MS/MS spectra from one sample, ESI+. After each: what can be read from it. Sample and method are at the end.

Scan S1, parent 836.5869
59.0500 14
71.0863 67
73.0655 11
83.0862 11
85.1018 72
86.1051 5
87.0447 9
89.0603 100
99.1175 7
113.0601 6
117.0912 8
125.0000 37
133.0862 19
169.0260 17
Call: By mass alone: 117.0912 C6H13O2+, 113.0601 C6H9O2+, 99.1175 C7H15+, 89.0603 C4H9O2+, 87.0447 C4H7O2+, 85.1018 C6H13+, 83.0862 C6H11+, 73.0655 C4H9O+, 71.0863 C5H11+, 59.0500 C3H7O+. Often a marker: 89.0603 (polyethylene glycol unit); isomers are possible. Eluted at 37.7 min.

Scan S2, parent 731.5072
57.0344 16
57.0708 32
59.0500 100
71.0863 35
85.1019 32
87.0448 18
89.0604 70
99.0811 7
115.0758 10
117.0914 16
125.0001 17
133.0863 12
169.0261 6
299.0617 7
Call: By mass alone: 117.0914 C6H13O2+, 115.0758 C6H11O2+, 99.0811 C6H11O+, 89.0604 C4H9O2+, 87.0448 C4H7O2+, 85.1019 C6H13+, 71.0863 C5H11+, 59.0500 C3H7O+. Often a marker: 89.0604 (polyethylene glycol unit); isomers are possible. Eluted at 37.7 min.

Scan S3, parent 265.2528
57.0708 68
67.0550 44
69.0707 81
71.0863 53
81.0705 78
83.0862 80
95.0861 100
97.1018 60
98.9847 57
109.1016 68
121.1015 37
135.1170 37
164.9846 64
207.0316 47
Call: By mass alone: 135.1170 C10H15+, 121.1015 C9H13+, 109.1016 C8H13+, 97.1018 C7H13+, 95.0861 C7H11+, 83.0862 C6H11+, 81.0705 C6H9+, 71.0863 C5H11+, 69.0707 C5H9+, 67.0550 C5H7+, 57.0708 C4H9+. Eluted at 37.8 min.

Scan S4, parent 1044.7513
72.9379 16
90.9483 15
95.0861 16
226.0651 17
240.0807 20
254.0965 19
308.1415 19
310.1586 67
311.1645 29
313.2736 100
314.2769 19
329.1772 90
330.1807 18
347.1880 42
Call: By mass alone: 95.0861 C7H11+. Eluted at 37.7 min.

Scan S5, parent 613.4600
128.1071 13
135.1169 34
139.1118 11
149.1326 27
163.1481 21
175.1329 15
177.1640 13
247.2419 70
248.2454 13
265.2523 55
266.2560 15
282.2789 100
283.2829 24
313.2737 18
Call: Not annotated. Eluted at 37.9 min.

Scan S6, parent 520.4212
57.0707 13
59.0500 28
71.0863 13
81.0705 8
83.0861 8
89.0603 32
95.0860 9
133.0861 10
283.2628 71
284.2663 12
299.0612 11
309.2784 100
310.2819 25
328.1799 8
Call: By mass alone: 95.0860 C7H11+, 89.0603 C4H9O2+, 83.0861 C6H11+, 81.0705 C6H9+, 71.0863 C5H11+, 59.0500 C3H7O+, 57.0707 C4H9+. Often a marker: 89.0603 (polyethylene glycol unit); isomers are possible. Eluted at 37.7 min.

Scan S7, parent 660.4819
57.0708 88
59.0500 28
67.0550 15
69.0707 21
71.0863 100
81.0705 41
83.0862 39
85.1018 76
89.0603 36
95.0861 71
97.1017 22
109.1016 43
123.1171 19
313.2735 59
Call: By mass alone: 123.1171 C9H15+, 109.1016 C8H13+, 97.1017 C7H13+, 95.0861 C7H11+, 89.0603 C4H9O2+, 85.1018 C6H13+, 83.0862 C6H11+, 81.0705 C6H9+, 71.0863 C5H11+, 69.0707 C5H9+, 67.0550 C5H7+, 59.0500 C3H7O+, 57.0708 C4H9+. Often a marker: 89.0603 (polyethylene glycol unit); isomers are possible. Eluted at 37.7 min.

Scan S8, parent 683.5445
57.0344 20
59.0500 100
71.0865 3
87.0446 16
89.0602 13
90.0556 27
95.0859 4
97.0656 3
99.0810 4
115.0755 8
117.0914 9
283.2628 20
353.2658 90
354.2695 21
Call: By mass alone: 117.0914 C6H13O2+, 90.0556 C3H8NO2+, 89.0602 C4H9O2+, 87.0446 C4H7O2+, 59.0500 C3H7O+, 57.0344 C3H5O+. Eluted at 37.8 min.

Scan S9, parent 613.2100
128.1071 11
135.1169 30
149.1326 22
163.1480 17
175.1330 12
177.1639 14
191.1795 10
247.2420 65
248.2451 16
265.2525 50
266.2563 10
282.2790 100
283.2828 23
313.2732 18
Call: Not annotated. Eluted at 37.7 min.

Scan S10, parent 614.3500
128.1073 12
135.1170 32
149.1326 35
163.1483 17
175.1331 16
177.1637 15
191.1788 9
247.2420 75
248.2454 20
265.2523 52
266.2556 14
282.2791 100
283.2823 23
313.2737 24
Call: By mass alone: 135.1170 C10H15+, 128.1073 C7H14NO+. Eluted at 37.8 min.

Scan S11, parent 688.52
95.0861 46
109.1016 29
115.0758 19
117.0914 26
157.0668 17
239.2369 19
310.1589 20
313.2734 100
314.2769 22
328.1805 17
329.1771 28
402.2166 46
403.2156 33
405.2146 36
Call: By mass alone: 117.0914 C6H13O2+, 115.0758 C6H11O2+, 109.1016 C8H13+, 95.0861 C7H11+. Eluted at 37.7 min.

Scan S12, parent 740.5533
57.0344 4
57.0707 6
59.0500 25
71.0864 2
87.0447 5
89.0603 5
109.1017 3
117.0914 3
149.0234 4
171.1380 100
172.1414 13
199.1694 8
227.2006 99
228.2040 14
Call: By mass alone: 89.0603 C4H9O2+, 59.0500 C3H7O+, 57.0707 C4H9+. Eluted at 37.8 min.

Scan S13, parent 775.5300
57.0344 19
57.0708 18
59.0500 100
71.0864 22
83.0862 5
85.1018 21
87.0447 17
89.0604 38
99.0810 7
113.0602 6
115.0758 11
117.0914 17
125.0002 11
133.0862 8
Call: By mass alone: 117.0914 C6H13O2+, 115.0758 C6H11O2+, 113.0602 C6H9O2+, 99.0810 C6H11O+, 89.0604 C4H9O2+, 87.0447 C4H7O2+, 85.1018 C6H13+, 83.0862 C6H11+, 71.0864 C5H11+, 59.0500 C3H7O+. Often a marker: 89.0604 (polyethylene glycol unit); isomers are possible. Eluted at 37.7 min.

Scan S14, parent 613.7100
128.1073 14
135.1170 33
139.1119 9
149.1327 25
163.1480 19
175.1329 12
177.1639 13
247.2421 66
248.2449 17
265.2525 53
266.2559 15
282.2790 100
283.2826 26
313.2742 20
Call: By mass alone: 149.1327 C11H17+, 135.1170 C10H15+, 128.1073 C7H14NO+. Eluted at 37.7 min.

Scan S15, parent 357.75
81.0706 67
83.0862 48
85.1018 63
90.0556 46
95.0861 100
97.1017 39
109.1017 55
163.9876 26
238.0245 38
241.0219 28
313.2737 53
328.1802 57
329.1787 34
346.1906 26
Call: By mass alone: 109.1017 C8H13+, 97.1017 C7H13+, 95.0861 C7H11+, 90.0556 C3H8NO2+, 85.1018 C6H13+, 83.0862 C6H11+, 81.0706 C6H9+. Eluted at 37.8 min.

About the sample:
Organism: Theonella swinhoei
Acquired on: Q Exactive
Preparation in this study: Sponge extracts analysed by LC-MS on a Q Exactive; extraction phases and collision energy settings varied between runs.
Study design: Extracts of Theonella swinhoei (white chemotype) sponges from Israel and Japan were analysed by LC-MS to study production of theonellamide peptides. Runs cover whole sponge, separated cell fractions and different extraction or acquisition settings.
Title: Theonella swinhoei (white chemotype)
Accession: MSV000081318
